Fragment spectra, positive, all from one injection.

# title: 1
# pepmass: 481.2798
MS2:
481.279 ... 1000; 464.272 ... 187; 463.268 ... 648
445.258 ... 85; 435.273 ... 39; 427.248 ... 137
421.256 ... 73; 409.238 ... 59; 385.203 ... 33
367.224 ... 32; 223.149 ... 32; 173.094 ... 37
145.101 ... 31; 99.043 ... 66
Likely formula C26H40O8 ([M+H]+, ion C26H41O8+). RT = 230 s.
Peak formulas, by exact mass: 481.279 = C26H41O8+ (precursor) | 463.268 = C26H39O7+ (loss of H2O) | 445.258 = C26H37O6+ (loss of 2 H2O) | 435.273 = C25H39O6+ (loss of CH2O2) | 427.248 = C26H35O5+ (loss of 3 H2O) | 421.256 = C24H37O6+ (loss of C2H4O2) | 367.224 = C24H31O3+ (loss of C2H10O5) | 173.094 = C12H13O+ | 145.101 = C11H13+ | 99.043 = C5H7O2+

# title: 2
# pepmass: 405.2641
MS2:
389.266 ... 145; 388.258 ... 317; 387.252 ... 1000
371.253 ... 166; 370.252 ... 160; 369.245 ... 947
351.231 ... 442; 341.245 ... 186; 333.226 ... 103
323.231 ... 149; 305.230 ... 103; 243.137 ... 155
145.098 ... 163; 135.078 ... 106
Ion formula C24H37O5+; adduct and structure open. A better scan would help confirm this. RT = 245 s

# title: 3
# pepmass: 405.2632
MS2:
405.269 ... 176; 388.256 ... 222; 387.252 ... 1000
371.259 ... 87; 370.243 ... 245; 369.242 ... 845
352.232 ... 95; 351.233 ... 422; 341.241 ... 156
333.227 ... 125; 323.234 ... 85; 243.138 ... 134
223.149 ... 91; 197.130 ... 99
Ion formula C24H37O5+; adduct and structure open. A better scan would help confirm this. RT = 244 s.
Peak formulas, by exact mass: 387.252 = C24H35O4+ (loss of H2O) | 369.242 = C24H33O3+ (loss of 2 H2O) | 323.234 = C23H31O+ (loss of CH6O4)

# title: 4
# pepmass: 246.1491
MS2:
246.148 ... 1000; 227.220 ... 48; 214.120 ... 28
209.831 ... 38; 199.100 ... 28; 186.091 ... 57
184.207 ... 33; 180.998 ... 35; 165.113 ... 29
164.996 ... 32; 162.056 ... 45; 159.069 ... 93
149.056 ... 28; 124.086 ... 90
Ion formula C15H20NO2+; adduct and structure open. A better scan would help confirm this. RT = 257 s

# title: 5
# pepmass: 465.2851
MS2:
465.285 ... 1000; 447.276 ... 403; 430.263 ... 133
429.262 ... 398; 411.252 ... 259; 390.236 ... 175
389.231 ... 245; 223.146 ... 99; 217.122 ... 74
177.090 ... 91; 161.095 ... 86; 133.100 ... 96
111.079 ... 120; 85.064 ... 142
Tentative composition C26H41O7+. RT = 226 s

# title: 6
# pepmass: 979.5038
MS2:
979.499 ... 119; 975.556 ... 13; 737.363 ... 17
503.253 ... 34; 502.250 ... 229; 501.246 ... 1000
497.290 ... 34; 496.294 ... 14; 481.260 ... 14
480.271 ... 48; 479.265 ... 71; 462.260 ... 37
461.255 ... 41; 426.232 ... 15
Tentative composition C52H76NaO16+. Another ion of the same compound would help confirm this. RT = 226 s

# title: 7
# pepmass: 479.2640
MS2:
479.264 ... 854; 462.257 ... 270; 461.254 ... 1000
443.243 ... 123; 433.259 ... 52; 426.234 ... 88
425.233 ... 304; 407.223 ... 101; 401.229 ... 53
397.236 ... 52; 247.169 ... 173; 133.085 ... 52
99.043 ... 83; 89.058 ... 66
Tentative composition C26H39O8+. A better scan would help confirm this. RT = 224 s

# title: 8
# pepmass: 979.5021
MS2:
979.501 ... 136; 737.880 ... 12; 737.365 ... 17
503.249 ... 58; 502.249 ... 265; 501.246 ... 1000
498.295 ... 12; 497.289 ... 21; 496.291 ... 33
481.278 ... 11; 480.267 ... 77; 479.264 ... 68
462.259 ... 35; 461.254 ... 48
Tentative composition C52H76NaO16+. Another ion of the same compound would help confirm this. RT = 225 s.
Peak formulas, by exact mass: 979.501 = C52H76NaO16+ (precursor) | 479.264 = C26H39O8+ | 461.254 = C26H37O7+

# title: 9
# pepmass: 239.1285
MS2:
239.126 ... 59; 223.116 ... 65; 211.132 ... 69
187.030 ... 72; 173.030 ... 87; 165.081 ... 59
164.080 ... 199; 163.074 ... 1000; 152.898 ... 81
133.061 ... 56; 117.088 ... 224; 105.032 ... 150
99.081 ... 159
Likely formula C13H18O4 ([M+H]+, ion C13H19O4+). A better scan would help confirm this. RT = 246 s.
Peak formulas, by exact mass: 239.126 = C13H19O4+ (precursor) | 211.132 = C12H19O3+ (loss of CO) | 163.074 = C10H11O2+ (loss of C3H8O2)
Chance of each structure for C13H18O4 [M+H]+: 1-(2-hydroxypropoxy)propan-2-yl benzoate, CC(O)COCC(C)OC(=O)c1ccccc1, p=0.17 | 1-(1-hydroxypropan-2-yloxy)propan-2-yl benzoate, CC(CO)OCC(C)OC(=O)c1ccccc1, p=0.08 | 2-(2-hydroxypropoxy)propyl benzoate, CC(O)COC(C)COC(=O)c1ccccc1, p=0.08 | 3-(3-hydroxypropoxy)propyl benzoate, O=C(OCCCOCCCO)c1ccccc1, p=0.05 | 2-(1-hydroxypropan-2-yloxy)propyl benzoate, CC(CO)OC(C)COC(=O)c1ccccc1, p=0.04 | none of these, p=0.58

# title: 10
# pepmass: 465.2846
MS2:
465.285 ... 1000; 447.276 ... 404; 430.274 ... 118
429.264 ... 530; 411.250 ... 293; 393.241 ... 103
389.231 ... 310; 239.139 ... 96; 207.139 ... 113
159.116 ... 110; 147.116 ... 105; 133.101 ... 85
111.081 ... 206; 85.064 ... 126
Tentative composition C26H41O7+. A better scan would help confirm this. RT = 225 s

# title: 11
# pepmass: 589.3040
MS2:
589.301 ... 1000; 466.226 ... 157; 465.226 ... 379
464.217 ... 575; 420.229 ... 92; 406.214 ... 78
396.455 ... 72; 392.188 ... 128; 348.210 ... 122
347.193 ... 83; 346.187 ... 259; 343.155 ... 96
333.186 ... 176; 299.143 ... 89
Tentative composition C33H41N4O6+. A better scan would help confirm this. RT = 248 s.
Peak formulas, by exact mass: 589.301 = C33H41N4O6+ (precursor) | 465.226 = C28H33O6+ (loss of C5H8N4) | 464.217 = C26H30N3O5+ (loss of C7H11NO) | 406.214 = C29H28NO+ (loss of C4H13N3O5) | 392.188 = C27H24N2O+• | 348.210 = C15H30N3O6+ | 347.193 = C19H27N2O4+ | 346.187 = C19H26N2O4+• | 299.143 = C22H19O+

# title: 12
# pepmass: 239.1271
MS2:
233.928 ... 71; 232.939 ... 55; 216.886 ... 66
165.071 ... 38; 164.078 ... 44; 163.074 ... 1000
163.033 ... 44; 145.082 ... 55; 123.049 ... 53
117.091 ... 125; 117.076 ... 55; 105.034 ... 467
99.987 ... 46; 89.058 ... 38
Likely formula C13H18O4 ([M+H]+, ion C13H19O4+). A better scan would help confirm this. RT = 246 s.
Peak formulas, by exact mass: 163.074 = C10H11O2+ (loss of C3H8O2) | 117.091 = C6H13O2+ (loss of C7H6O2) | 105.034 = C7H5O+ (loss of C6H14O3)
Chance of each structure for C13H18O4 [M+H]+: 1-(2-hydroxypropoxy)propan-2-yl benzoate, CC(O)COCC(C)OC(=O)c1ccccc1, p=0.17 | 1-(1-hydroxypropan-2-yloxy)propan-2-yl benzoate, CC(CO)OCC(C)OC(=O)c1ccccc1, p=0.08 | 2-(2-hydroxypropoxy)propyl benzoate, CC(O)COC(C)COC(=O)c1ccccc1, p=0.08 | 3-(3-hydroxypropoxy)propyl benzoate, O=C(OCCCOCCCO)c1ccccc1, p=0.05 | 2-(1-hydroxypropan-2-yloxy)propyl benzoate, CC(CO)OC(C)COC(=O)c1ccccc1, p=0.04 | none of these, p=0.58

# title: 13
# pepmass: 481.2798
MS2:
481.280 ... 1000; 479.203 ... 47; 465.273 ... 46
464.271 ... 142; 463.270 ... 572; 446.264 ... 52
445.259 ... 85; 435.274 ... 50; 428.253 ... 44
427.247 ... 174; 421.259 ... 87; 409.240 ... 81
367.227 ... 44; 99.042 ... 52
Tentative composition C26H41O8+. A better scan would help confirm this. RT = 231 s

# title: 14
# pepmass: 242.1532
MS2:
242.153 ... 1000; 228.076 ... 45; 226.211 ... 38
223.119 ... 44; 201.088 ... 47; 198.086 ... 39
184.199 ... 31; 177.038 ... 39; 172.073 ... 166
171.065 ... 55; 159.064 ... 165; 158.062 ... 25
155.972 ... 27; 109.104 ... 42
Tentative composition C16H20NO+. RT = 255 s

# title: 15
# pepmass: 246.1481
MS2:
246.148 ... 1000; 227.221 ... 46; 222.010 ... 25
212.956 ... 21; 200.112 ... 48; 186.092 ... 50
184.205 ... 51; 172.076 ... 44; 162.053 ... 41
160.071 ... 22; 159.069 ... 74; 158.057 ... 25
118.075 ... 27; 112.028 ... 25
Tentative composition C15H20NO2+. RT = 258 s

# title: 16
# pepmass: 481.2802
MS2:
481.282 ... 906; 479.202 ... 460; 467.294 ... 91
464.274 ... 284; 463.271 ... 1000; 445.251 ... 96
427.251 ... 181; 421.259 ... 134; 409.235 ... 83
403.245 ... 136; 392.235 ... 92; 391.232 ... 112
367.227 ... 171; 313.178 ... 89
Neutral losses: C2H4O2 to 421.259. No confident formula. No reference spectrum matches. RT = 232 s

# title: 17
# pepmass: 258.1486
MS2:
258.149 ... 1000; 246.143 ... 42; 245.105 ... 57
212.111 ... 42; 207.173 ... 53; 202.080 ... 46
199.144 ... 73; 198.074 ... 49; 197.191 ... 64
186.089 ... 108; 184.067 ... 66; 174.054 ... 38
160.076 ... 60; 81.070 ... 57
Ion formula C16H20NO2+; adduct and structure open. A better scan would help confirm this. RT = 261 s

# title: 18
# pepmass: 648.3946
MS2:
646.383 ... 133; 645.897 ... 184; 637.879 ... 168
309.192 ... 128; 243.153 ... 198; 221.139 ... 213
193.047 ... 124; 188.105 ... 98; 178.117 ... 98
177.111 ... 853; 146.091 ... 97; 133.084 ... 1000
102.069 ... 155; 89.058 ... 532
Tentative composition C32H58NO12+. A better scan would help confirm this. RT = 220 s

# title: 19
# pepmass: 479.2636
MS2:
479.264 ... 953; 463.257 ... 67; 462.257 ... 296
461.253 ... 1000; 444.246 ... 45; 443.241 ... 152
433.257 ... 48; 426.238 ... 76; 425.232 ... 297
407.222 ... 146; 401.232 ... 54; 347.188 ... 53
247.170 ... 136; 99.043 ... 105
Likely formula C26H38O8 ([M+H]+, ion C26H39O8+). RT = 225 s.
Peak formulas, by exact mass: 479.264 = C26H39O8+ (precursor) | 461.253 = C26H37O7+ (loss of H2O) | 443.241 = C26H35O6+ (loss of 2 H2O) | 433.257 = C25H37O6+ (loss of CH2O2) | 425.232 = C26H33O5+ (loss of 3 H2O) | 407.222 = C26H31O4+ (loss of H8O4) | 401.232 = C24H33O5+ (loss of C2H6O3) | 99.043 = C5H7O2+

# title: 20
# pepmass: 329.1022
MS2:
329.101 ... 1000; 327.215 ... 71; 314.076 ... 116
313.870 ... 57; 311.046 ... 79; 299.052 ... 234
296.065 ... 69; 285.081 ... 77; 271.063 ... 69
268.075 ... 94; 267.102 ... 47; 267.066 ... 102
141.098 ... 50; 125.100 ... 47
Tentative composition C18H17O6+. RT = 239 s

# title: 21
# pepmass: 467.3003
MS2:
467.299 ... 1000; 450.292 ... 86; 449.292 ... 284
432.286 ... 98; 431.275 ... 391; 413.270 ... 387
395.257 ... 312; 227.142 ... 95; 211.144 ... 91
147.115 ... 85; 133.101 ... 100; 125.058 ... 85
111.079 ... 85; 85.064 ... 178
Tentative composition C26H43O7+. RT = 231 s

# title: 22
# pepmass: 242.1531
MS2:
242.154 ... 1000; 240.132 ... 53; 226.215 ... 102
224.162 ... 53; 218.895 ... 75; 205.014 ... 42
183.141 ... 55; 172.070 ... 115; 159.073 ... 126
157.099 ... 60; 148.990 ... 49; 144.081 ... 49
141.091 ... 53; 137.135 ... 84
Tentative composition C16H20NO+. A better scan would help confirm this. RT = 253 s

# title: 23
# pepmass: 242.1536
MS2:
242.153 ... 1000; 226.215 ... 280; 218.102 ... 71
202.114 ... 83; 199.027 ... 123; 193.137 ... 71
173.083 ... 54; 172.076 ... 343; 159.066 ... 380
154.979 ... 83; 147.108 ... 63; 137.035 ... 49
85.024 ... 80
Tentative composition C16H20NO+. RT = 257 s

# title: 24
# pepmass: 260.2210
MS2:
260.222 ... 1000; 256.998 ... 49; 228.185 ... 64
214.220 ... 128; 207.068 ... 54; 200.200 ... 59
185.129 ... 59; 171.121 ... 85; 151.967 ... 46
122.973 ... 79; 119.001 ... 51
Ion formula C14H30NO3+; adduct and structure open. A better scan would help confirm this. RT = 244 s

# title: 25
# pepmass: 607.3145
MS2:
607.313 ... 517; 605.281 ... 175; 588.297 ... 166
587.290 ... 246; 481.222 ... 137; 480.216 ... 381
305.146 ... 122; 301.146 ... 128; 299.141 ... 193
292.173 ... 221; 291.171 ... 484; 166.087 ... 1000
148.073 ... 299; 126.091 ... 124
Likely formula C33H42N4O7 ([M+H]+, ion C33H43N4O7+). RT = 253 s.
Peak formulas, by exact mass: 607.313 = C33H43N4O7+ (precursor) | 480.216 = C31H30NO4+ (loss of C2H13N3O3) | 299.141 = C22H19O+ | 291.171 = C19H21N3+• | 126.091 = C7H12NO+

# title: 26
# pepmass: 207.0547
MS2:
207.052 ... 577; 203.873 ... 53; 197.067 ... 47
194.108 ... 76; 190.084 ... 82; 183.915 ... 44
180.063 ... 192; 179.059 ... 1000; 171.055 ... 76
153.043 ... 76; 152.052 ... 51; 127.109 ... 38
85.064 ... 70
Neutral losses: CO to 179.059. No confident formula. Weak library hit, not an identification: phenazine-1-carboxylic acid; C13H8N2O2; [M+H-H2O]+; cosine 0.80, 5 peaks. RT = 236 s

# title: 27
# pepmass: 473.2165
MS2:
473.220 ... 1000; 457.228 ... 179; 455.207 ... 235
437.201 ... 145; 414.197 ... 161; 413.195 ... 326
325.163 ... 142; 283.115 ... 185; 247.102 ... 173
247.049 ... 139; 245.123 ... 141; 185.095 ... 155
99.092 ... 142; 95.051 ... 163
Neutral losses: C2H4O2 to 413.195. Small ions: 99.092 C5H11N2+. Ranked ion formulas (unconfirmed): C19H33N6O6S+ (score 0.11, explains 79%). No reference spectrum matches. RT = 235 s

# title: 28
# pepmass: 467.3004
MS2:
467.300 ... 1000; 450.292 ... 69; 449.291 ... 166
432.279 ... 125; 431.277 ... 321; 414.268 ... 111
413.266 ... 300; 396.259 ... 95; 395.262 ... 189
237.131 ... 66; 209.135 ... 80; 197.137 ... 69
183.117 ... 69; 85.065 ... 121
Tentative composition C26H43O7+. RT = 232 s

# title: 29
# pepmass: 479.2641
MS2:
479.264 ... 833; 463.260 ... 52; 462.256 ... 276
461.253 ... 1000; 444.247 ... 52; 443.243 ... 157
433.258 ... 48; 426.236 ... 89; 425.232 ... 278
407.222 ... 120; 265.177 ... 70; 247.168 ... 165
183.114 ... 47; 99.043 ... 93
Likely formula C26H38O8 ([M+H]+, ion C26H39O8+). RT = 225 s.
Peak formulas, by exact mass: 479.264 = C26H39O8+ (precursor) | 461.253 = C26H37O7+ (loss of H2O) | 443.243 = C26H35O6+ (loss of 2 H2O) | 433.258 = C25H37O6+ (loss of CH2O2) | 425.232 = C26H33O5+ (loss of 3 H2O) | 407.222 = C26H31O4+ (loss of H8O4) | 247.168 = C16H23O2+ | 99.043 = C5H7O2+

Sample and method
Sample origin: Homo sapiens
Mass spectrometer: maXis
Study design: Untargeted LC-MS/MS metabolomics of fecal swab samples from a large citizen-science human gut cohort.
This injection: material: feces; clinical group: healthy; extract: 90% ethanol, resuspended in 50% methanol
Data set: AmericanGut3K dataset
